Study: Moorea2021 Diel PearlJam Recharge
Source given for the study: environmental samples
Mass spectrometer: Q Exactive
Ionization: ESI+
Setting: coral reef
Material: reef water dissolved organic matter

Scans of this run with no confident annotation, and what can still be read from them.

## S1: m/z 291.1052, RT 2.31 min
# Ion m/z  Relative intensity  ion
215.0891  3
273.0948  100  C10H18NaO7+ (loss of H2O)
273.1215  4
291.1043  33  C10H20NaO8+ precursor
Call: Ion formula probably C10H20NaO8+.

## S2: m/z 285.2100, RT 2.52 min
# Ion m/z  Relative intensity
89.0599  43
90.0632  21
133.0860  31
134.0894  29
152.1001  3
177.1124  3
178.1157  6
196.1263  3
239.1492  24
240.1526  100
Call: Ion formula C12H30NO6+; adduct and structure open. The selected precursor is its M+1 isotope peak.

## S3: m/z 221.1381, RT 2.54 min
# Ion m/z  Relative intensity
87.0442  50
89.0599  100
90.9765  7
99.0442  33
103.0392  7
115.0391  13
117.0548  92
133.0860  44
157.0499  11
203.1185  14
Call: Tentative formulas, best first: C10H21O5+ (73% of fragment height). Top candidate: [M+H]+ of C10H20O5. Assuming C10H21O5+: peaks explained: 133.0860 C6H13O3+, 117.0548 C5H9O3+, 115.0391 C5H7O3+, 103.0392 C4H7O3+, 99.0442 C5H7O2+, 89.0599 C4H9O2+, 87.0442 C4H7O2+.
